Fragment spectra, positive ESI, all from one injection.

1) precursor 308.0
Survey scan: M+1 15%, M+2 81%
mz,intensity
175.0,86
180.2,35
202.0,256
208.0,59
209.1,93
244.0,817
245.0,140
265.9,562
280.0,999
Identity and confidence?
Likely inorganic or metal-containing ion. A better scan would help confirm this. Confidence 0.78. Retention 3392 s. Energy setting: 35.

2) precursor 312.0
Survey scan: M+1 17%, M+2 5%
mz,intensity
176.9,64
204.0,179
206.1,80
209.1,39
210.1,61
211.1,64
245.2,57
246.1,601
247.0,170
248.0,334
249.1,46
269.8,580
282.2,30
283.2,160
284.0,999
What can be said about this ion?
Likely inorganic or metal-containing ion. A better scan would help confirm this. Confidence 0.78. Retention 3392 s. Energy setting: 35.

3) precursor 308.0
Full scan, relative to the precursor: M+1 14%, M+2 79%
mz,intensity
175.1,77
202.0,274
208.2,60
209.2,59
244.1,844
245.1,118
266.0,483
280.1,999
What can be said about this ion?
Likely inorganic or metal-containing ion. A better scan would help confirm this. Confidence 0.78. Retention 3393 s. Energy setting: 35.

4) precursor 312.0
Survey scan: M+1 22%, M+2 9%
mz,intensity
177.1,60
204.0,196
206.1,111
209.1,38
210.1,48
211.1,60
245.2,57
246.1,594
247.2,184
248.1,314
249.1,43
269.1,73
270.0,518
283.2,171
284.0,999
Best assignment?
Likely inorganic or metal-containing ion. A better scan would help confirm this. Confidence 0.78. Retention 3394 s. Energy setting: 35.

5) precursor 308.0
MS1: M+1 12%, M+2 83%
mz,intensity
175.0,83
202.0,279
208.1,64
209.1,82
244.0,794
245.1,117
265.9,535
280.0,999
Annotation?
Likely inorganic or metal-containing ion. A better scan would help confirm this. Confidence 0.78. Retention 3395 s. Energy setting: 35.

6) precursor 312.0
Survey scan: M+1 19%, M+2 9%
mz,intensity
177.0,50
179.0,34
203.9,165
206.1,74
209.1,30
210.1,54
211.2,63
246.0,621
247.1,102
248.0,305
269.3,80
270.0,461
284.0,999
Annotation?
Likely inorganic or metal-containing ion. A better scan would help confirm this. Confidence 0.78. Retention 3395 s. Energy setting: 35.

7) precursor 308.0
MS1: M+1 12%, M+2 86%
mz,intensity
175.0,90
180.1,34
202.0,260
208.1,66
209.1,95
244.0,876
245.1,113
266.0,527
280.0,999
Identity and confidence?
Likely inorganic or metal-containing ion. Confidence 0.80. Retention 3396 s. Energy setting: 35.

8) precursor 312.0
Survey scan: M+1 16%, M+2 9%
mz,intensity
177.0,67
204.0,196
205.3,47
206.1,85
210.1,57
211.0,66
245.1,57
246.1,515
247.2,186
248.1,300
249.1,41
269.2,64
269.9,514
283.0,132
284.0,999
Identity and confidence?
Likely inorganic or metal-containing ion. A better scan would help confirm this. Confidence 0.78. Retention 3397 s. Energy setting: 35.

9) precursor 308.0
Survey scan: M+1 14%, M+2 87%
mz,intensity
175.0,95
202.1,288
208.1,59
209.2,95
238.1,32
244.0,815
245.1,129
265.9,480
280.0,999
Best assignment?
Likely inorganic or metal-containing ion. A better scan would help confirm this. Confidence 0.78. Retention 3398 s. Energy setting: 35.

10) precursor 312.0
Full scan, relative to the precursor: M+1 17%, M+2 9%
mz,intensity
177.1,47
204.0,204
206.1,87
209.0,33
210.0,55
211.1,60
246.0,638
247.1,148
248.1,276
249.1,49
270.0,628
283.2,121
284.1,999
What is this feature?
Likely inorganic or metal-containing ion. A better scan would help confirm this. Confidence 0.78. Retention 3398 s. Energy setting: 35.

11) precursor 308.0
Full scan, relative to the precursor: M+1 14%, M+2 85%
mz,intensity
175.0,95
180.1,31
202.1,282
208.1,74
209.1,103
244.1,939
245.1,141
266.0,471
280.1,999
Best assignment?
Likely inorganic or metal-containing ion. A better scan would help confirm this. Confidence 0.78. Retention 3400 s. Energy setting: 35.

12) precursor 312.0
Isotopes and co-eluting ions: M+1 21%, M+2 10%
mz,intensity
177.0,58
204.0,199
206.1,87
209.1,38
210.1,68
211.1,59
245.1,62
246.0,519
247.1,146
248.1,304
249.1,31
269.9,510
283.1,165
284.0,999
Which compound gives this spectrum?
Likely inorganic or metal-containing ion. A better scan would help confirm this. Confidence 0.78. Retention 3400 s. Energy setting: 35.

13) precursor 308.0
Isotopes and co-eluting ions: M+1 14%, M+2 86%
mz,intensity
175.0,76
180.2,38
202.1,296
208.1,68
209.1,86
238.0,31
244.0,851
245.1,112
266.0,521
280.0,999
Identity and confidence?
Likely inorganic or metal-containing ion. A better scan would help confirm this. Confidence 0.78. Retention 3401 s. Energy setting: 35.

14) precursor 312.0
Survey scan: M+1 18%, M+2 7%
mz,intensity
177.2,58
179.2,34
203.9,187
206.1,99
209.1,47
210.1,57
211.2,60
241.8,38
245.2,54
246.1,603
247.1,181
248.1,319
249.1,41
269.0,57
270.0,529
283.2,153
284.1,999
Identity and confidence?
Likely inorganic or metal-containing ion. A better scan would help confirm this. Confidence 0.78. Retention 3402 s. Energy setting: 35.

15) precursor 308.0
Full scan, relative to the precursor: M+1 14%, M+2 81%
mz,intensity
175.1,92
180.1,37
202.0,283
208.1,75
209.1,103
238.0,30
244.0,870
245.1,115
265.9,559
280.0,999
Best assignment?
Likely inorganic or metal-containing ion. A better scan would help confirm this. Confidence 0.78. Retention 3403 s. Energy setting: 35.

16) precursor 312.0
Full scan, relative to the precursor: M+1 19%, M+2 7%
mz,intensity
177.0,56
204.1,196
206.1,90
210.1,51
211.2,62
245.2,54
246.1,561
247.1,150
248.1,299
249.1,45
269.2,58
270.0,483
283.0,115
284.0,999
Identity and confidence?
Likely inorganic or metal-containing ion. A better scan would help confirm this. Confidence 0.78. Retention 3403 s. Energy setting: 35.

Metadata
Study organism: Brassica oleracea var. capitata
Instrument: LTQ-FT (Thermo Fisher Scientific)
Run details: organism: Brassica oleracea var. capitata; cultivar: Kinkei201gou; tissue: leaf
Title: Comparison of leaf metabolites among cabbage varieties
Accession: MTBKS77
